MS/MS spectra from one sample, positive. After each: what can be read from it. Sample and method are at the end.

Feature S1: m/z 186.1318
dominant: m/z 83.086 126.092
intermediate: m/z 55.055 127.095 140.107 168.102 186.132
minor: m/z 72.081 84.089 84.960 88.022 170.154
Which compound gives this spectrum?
C9H17N2O2+; most likely C9H16N2O2 as [M+H]+. No structure assigned. The selected precursor is its M+1 isotope peak. (p = 0.71). Eluted at 1.7 min.

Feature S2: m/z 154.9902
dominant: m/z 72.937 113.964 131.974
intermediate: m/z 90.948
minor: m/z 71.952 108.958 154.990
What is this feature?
Reads as inorganic or metal-containing ion. (p = 0.80). Eluted at 1.7 min.

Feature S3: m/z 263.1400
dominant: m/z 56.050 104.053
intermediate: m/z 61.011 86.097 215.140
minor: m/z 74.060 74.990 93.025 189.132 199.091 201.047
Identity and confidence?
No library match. No confident formula. By mass alone: 86.097 C5H12N+, 56.050 C3H6N+. Eluted at 1.8 min.

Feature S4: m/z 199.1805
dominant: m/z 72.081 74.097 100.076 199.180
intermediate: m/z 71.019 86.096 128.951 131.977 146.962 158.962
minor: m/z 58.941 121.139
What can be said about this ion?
C11H23N2O+; most likely C11H22N2O as [M+H]+. No structure assigned. (p = 0.88). Eluted at 1.8 min.
Peaks:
  72.081 = C4H10N+
  74.097 = C4H12N+
  86.096 = C5H12N+
  100.076 = C5H10NO+ loss of C6H13N
  199.180 = C11H23N2O+ (precursor)
Ranked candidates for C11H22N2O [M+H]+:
  3-cyclohexyl-1,1-diethylurea, CCN(CC)C(=O)NC1CCCCC1 (0.36)
  something else (0.64)

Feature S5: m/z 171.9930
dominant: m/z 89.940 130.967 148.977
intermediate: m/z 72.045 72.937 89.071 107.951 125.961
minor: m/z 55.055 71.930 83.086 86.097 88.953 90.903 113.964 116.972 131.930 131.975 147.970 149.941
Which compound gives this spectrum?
Reads as inorganic or metal-containing ion. (p = 0.80). Eluted at 1.8 min.

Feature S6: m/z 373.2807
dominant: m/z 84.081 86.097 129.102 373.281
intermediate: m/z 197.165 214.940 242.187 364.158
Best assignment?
Tentatively Leu-Lys-Leu, CC(C)CC(N)C(=O)NC(CCCCN)C(=O)NC(CC(C)C)C(=O)O or a related isomer (C18H36N4O4, [M+H]+). Class: Polypeptides. (p = 0.52). Eluted at 1.9 min.
Peaks:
  84.081 = C5H10N+
  86.097 = C5H12N+
  129.102 = C6H13N2O+
  197.165 = C11H21N2O+
  242.187 = C12H24N3O2+
  373.281 = C18H37N4O4+ (precursor)

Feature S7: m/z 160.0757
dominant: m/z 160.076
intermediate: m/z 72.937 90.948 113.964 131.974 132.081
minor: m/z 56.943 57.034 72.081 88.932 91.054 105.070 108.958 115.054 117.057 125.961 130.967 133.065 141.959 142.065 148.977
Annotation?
The ion is C10H10NO+. Eluted at 1.9 min.

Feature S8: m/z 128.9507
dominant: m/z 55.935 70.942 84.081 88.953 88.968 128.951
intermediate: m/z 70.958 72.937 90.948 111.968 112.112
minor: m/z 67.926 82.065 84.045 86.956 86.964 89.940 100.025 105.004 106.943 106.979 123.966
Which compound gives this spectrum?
Reads as inorganic or metal-containing ion. (p = 0.80). Eluted at 2.0 min.

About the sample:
Source: Rattus norvegicus
Instrument: Q Exactive
Preparation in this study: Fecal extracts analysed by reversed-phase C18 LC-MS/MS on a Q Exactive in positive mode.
Setting: normal light-dark cycle
Material: feces
Treatment: control diet
Dataset: ONR Primary - Rat - fecal
Accession: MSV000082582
